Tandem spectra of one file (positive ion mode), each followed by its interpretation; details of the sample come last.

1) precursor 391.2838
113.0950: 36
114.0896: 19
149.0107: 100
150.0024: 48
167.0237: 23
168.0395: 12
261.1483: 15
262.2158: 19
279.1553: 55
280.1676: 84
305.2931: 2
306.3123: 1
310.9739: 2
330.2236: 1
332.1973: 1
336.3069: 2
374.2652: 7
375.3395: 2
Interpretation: Ion formula probably C24H39O4+. Some main peaks are unassigned, so the spectrum may be mixed. Retention 679 s.

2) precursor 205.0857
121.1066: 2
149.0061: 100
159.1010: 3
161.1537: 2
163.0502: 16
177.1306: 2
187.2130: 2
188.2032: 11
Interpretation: Ion formula probably C12H13O3+. This scan alone may not settle the call. Some main peaks are unassigned, so the spectrum may be mixed. Retention 694 s.

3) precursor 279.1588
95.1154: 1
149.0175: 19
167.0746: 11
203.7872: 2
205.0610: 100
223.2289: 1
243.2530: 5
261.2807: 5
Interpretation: The ion is C16H23O4+. This scan alone may not settle the call. Some main peaks are unassigned, so the spectrum may be mixed. Retention 698 s.

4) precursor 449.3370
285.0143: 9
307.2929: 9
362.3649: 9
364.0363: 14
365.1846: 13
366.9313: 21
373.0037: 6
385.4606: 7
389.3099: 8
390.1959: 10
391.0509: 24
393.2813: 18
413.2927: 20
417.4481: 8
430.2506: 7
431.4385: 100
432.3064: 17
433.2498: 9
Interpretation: Ion formula probably C26H45N2O4+. This scan alone may not settle the call. Some main peaks are unassigned, so the spectrum may be mixed. Retention 699 s.

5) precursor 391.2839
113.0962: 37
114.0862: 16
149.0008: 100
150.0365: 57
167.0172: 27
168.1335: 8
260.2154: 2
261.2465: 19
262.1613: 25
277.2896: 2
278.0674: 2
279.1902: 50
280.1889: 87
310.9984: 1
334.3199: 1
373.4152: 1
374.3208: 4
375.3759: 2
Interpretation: Ion formula probably C24H39O4+. This scan alone may not settle the call. Some main peaks are unassigned, so the spectrum may be mixed. Retention 700 s.

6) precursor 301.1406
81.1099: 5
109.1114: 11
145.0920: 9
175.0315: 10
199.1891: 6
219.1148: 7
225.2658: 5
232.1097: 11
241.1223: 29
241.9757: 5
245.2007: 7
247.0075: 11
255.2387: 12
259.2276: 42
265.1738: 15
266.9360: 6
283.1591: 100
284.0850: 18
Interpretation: Ion formula probably C16H22NaO4+. This scan alone may not settle the call. Some main peaks are unassigned, so the spectrum may be mixed. Retention 701 s.

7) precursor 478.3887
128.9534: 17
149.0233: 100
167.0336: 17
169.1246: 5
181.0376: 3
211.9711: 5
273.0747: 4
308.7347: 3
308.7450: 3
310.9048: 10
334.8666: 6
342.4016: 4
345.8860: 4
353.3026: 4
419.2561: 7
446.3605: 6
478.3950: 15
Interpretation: Ion formula probably C29H52NO4+. This scan alone may not settle the call. (p = 0.82). Retention 703 s.
Peak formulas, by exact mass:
149.0233 C8H5O3+
167.0336 C8H7O4+

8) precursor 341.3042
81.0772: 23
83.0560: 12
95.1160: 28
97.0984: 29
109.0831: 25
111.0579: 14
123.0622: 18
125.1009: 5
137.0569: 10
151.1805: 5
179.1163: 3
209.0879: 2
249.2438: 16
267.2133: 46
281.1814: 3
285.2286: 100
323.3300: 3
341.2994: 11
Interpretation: The ion is C21H41O3+. This scan alone may not settle the call. Some main peaks are unassigned, so the spectrum may be mixed. Retention 714 s.

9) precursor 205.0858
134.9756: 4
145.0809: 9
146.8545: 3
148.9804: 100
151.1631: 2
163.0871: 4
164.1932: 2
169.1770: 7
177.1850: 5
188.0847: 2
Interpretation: Ion formula probably C12H13O3+. This scan alone may not settle the call. Some main peaks are unassigned, so the spectrum may be mixed. Retention 717 s.

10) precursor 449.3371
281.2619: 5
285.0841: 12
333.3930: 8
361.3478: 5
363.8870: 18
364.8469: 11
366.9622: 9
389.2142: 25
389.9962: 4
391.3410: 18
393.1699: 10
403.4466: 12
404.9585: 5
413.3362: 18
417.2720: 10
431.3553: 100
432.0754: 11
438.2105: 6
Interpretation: Ion formula probably C26H45N2O4+. This scan alone may not settle the call. Some main peaks are unassigned, so the spectrum may be mixed. Retention 733 s.

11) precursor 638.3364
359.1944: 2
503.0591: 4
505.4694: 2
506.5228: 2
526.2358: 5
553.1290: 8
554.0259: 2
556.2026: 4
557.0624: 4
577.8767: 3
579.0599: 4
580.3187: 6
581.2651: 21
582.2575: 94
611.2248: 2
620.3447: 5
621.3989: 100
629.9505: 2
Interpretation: Ion formula probably C33H54NO7P2+. This ion alone may not settle the call. Some main peaks are unassigned, so the spectrum may be mixed. Retention 735 s.

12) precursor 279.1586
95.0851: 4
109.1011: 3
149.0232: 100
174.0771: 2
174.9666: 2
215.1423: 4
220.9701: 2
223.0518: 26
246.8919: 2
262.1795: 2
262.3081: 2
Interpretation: Tentatively Dibutyl phthalate, CCCCOC(=O)c1ccccc1C(=O)OCCCC or a related isomer (C16H22O4, [M+H]+). Class: Benzene and substituted derivatives. (p = 0.51). Retention 739 s.
Peak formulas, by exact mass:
95.0851 C7H11+
149.0232 C8H5O3+
215.1423 C15H19O+ (CH2O2 + H2O lost)
Structure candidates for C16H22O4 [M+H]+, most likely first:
Dibutyl phthalate, CCCCOC(=O)c1ccccc1C(=O)OCCCC (51%)
Diisobutyl phthalate, CC(C)COC(=O)c1ccccc1C(=O)OCC(C)C (9%)
Octyl hydrogen phthalate, CCCCCCCCOC(=O)c1ccccc1C(=O)O (4%)
none of these (36%)

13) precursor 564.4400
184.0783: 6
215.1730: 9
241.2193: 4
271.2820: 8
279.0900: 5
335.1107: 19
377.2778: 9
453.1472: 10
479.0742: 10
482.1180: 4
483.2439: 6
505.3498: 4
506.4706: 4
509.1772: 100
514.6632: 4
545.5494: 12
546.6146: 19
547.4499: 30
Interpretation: The ion is C30H63NO6P+. This scan alone may not settle the call. Some main peaks are unassigned, so the spectrum may be mixed. Retention 742 s.

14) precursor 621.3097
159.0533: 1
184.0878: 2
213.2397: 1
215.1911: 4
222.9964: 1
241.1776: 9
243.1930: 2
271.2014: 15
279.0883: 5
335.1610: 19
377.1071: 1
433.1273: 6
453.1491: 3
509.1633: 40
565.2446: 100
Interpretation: The ion is C33H51O7P2+. This scan alone may not settle the call. Retention 746 s.

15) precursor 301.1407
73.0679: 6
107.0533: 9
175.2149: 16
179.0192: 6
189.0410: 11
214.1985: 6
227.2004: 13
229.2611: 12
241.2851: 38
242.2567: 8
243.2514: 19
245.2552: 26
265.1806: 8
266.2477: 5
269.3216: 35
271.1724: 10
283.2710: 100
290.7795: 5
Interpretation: The ion is C16H22NaO4+. This ion alone may not settle the call. Some main peaks are unassigned, so the spectrum may be mixed. Retention 751 s.

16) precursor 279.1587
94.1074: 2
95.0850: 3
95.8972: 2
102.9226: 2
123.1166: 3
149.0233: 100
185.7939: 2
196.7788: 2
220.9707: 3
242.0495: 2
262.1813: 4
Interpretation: C16H23O4+; most likely C16H22O4 as [M+H]+. No structure assigned. (p = 0.97). Retention 760 s.
Peak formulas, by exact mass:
149.0233 C8H5O3+
Structure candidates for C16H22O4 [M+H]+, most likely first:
Dibutyl phthalate, CCCCOC(=O)c1ccccc1C(=O)OCCCC (30%)
Diisobutyl phthalate, CC(C)COC(=O)c1ccccc1C(=O)OCC(C)C (11%)
MEHP, CCCCC(CC)COC(=O)c1ccccc1C(=O)O (7%)
Octyl hydrogen phthalate, CCCCCCCCOC(=O)c1ccccc1C(=O)O (5%)
none of these (47%)

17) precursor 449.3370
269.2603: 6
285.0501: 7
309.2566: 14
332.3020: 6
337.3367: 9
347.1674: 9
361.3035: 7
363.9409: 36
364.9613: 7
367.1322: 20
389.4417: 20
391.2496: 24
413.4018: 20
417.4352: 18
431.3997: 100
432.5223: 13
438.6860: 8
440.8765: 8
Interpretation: Ion formula probably C26H45N2O4+. This scan alone may not settle the call. Some main peaks are unassigned, so the spectrum may be mixed. Retention 781 s.

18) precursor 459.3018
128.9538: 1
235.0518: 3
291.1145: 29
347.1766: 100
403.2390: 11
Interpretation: Ion formula probably C28H44O3P+. (p = 0.78). Retention 785 s.
Peak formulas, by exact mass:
291.1145 C16H20O3P+
347.1766 C20H28O3P+
403.2390 C24H36O3P+ (C4H8 lost)
Structure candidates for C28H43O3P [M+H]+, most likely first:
bis(2,4-ditert-butylphenyl) hydrogen phosphite, CC(C)(C)c1ccc(OP(O)Oc2ccc(C(C)(C)C)cc2C(C)(C)C)c(C(C)(C)C)c1 (45%)
none of these (55%)

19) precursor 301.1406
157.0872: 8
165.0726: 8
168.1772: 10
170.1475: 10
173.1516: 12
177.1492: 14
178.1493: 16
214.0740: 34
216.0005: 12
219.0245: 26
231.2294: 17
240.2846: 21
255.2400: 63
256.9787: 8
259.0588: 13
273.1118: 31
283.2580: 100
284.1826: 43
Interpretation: The ion is C16H22NaO4+. This ion alone may not settle the call. Some main peaks are unassigned, so the spectrum may be mixed. Retention 787 s.

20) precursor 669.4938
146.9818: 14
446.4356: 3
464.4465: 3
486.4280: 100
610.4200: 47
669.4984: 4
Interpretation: Tentatively the lipid SM 30:1;O2 (C35H71N2O6P, [M+Na]+). (p = 0.54). Retention 818 s.
Peak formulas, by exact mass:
146.9818 C2H5NaO4P+
486.4280 C30H57NNaO2+
610.4200 C32H62NNaO6P+ (C3H9N lost)
669.4984 precursor

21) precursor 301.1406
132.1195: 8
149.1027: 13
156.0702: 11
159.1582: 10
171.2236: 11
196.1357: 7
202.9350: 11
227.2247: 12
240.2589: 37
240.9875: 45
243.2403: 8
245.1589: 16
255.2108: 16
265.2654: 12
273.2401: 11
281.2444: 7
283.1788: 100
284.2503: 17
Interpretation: The ion is C16H22NaO4+. This ion alone may not settle the call. Some main peaks are unassigned, so the spectrum may be mixed. Retention 821 s.

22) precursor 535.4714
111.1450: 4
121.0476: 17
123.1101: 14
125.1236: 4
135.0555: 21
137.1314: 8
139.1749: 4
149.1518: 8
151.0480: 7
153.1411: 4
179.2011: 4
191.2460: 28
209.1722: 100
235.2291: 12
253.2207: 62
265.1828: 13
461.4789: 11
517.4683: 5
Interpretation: The ion is C34H63O4+. This scan alone may not settle the call. Some main peaks are unassigned, so the spectrum may be mixed. Retention 829 s.

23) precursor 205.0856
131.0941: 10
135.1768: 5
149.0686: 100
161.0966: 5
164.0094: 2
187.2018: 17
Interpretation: Ion formula probably C12H13O3+. Some main peaks are unassigned, so the spectrum may be mixed. Retention 835 s.

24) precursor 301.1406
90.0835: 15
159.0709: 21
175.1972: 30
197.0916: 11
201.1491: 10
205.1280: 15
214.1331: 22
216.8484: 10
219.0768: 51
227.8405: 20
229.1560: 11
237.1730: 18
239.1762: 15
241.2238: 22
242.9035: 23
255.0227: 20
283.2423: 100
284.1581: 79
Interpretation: Ion formula probably C16H22NaO4+. This scan alone may not settle the call. Some main peaks are unassigned, so the spectrum may be mixed. Retention 856 s.

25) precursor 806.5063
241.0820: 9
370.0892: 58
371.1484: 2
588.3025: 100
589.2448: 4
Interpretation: C48H69N3NaO6+; most likely C48H69N3O6 as [M+Na]+. No structure assigned. This scan alone may not settle the call. (p = 0.75). Retention 863 s.
Peak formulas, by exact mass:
241.0820 C10H13N2O5+
588.3025 C32H43N3NaO6+
Structure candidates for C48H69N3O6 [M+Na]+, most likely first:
Irganox 3114, CC(C)(C)c1cc(Cn2c(=O)n(Cc3cc(C(C)(C)C)c(O)c(C(C)(C)C)c3)c(=O)n(Cc3cc(C(C)(C)C)c(O)c(C(C)(C)C)c3)c2=O)cc(C(C)(C)C)c1O (30%)
none of these (70%)

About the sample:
Acquired on: LTQ Velos ETD
Study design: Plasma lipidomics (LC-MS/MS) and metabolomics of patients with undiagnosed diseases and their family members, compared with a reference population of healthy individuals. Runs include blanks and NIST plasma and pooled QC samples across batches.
Run type: pooled QC
Method: LC-MS/MS lipidomics, positive mode
Title: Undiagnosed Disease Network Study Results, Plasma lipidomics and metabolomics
